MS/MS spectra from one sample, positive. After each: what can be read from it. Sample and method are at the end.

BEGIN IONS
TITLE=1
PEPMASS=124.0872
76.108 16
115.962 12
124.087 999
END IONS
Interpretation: Ion formula C6H10N3+; adduct and structure open. A better scan would help confirm this. RT 9.1 min.

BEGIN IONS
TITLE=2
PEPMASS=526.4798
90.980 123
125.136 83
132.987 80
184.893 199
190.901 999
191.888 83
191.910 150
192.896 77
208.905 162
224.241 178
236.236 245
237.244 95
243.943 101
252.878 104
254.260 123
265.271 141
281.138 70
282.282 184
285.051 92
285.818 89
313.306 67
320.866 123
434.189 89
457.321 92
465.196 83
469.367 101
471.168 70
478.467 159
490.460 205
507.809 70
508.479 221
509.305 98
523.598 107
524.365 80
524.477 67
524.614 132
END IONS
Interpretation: Ion formula C32H64NO4+; adduct and structure open. A better scan would help confirm this. Some main peaks are unassigned, so the spectrum may be mixed. RT 8.9 min.

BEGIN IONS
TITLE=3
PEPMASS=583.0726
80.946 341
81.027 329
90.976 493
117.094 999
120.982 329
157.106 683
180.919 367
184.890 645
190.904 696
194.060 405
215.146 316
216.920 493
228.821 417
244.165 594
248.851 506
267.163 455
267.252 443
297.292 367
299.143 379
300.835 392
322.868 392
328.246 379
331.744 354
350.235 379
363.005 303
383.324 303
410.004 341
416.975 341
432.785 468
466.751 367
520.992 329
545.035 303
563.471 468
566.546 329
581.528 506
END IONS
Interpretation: Reads as inorganic or metal-containing ion. A better scan would help confirm this. RT 8.8 min.

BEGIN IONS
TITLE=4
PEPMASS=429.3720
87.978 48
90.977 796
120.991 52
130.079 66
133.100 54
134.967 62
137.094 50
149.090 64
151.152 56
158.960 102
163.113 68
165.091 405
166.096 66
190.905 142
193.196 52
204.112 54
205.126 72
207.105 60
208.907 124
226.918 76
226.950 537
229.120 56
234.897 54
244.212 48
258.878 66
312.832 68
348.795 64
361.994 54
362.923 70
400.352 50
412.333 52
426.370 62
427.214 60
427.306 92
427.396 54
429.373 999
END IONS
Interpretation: Ion formula C29H49O2+; adduct and structure open. A better scan would help confirm this. RT 9.1 min.

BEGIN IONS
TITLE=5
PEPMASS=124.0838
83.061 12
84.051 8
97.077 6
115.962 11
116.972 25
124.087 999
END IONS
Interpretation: Formula: undetermined. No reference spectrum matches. RT 8.9 min.

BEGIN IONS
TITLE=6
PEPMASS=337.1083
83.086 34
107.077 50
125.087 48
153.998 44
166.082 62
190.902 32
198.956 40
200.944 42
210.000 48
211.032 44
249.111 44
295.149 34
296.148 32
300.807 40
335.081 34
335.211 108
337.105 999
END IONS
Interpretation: Best ion formula, uncertain: C18H18NaO5+. A better scan would help confirm this. RT 9.0 min.

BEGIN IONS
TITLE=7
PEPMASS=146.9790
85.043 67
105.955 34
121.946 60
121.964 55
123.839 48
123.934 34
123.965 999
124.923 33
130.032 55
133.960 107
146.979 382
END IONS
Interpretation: Reads as inorganic or metal-containing ion. RT 8.8 min.

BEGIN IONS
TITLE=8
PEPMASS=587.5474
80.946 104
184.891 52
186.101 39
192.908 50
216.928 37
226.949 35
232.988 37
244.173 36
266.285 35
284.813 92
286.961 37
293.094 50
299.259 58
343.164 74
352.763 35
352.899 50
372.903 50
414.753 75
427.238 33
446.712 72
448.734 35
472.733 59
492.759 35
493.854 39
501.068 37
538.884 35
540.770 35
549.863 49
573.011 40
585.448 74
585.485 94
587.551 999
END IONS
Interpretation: Best ion formula, uncertain: C36H72N2NaO2+. This ion alone may not settle the call. RT 8.8 min.

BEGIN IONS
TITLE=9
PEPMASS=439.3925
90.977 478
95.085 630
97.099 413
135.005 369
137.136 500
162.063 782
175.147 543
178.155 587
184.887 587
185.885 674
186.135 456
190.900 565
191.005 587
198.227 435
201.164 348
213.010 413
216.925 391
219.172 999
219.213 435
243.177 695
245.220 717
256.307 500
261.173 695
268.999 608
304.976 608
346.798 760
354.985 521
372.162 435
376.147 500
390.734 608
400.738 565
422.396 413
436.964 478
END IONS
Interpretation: Best ion formula, uncertain: C31H51O+. A better scan would help confirm this. RT 8.8 min.

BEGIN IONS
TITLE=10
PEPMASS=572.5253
80.949 50
90.976 95
107.965 43
117.087 50
128.000 43
140.069 65
151.135 63
184.893 63
200.950 116
221.236 45
246.830 47
247.246 54
252.271 97 C17H34N+
264.266 110
265.257 157
266.245 54
269.074 50
270.001 45
271.279 45
272.263 86
279.156 54
282.281 164 C18H36NO+
283.288 41
300.294 97
301.295 196
315.268 45
318.301 86 C18H40NO3+
346.793 60
347.667 54
429.372 56
483.773 41
491.029 45
508.791 43
554.514 596 C34H68NO4+ loss of H2O
555.516 217
572.524 999 C34H70NO5+ (precursor)
END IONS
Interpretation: A weak lead: Cer 34:0;O4, C34H69NO5, [M+H]+. RT 9.1 min.

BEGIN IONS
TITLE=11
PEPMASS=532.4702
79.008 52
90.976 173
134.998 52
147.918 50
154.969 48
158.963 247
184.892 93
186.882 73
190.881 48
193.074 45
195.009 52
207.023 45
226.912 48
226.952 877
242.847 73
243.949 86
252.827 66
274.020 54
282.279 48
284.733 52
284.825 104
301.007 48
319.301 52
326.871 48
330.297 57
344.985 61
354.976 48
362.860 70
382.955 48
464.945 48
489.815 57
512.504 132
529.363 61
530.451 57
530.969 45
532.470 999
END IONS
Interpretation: Ion formula C32H63NNaO3+; adduct and structure open. This ion alone may not settle the call. RT 9.2 min.

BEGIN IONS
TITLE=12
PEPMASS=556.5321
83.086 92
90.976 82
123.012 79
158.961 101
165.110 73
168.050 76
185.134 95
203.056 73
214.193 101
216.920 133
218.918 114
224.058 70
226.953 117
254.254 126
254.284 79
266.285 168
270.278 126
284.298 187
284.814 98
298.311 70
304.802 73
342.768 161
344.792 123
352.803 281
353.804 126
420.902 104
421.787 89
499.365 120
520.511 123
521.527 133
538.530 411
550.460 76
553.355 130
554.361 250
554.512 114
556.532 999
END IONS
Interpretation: Best ion formula, uncertain: C34H70NO4+. RT 9.3 min.

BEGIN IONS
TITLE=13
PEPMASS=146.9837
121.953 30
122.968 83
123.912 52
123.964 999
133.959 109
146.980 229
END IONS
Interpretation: Reads as inorganic or metal-containing ion. RT 9.2 min.

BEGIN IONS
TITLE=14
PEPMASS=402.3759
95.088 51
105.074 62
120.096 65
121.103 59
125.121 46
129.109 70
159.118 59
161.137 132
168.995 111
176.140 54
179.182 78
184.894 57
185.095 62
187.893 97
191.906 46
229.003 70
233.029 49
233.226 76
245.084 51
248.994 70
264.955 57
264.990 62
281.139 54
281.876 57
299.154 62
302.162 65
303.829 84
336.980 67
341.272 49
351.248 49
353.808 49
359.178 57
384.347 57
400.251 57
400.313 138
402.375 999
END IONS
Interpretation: Best ion formula, uncertain: C27H48NO+. A better scan would help confirm this. RT 9.3 min.

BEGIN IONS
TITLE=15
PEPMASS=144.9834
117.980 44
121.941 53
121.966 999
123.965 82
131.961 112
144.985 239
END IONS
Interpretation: Reads as inorganic or metal-containing ion. RT 8.9 min.

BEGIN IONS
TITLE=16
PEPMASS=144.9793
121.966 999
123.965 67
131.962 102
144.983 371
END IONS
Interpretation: Reads as inorganic or metal-containing ion. RT 8.9 min.

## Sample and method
Species: Homo sapiens
Mass spectrometer: impact
Material: feces
Clinical group: healthy
Extract: ethanol-water (9:1)
Method: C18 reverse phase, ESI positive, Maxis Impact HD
Time: day 12
Study: Malawi Legume Study
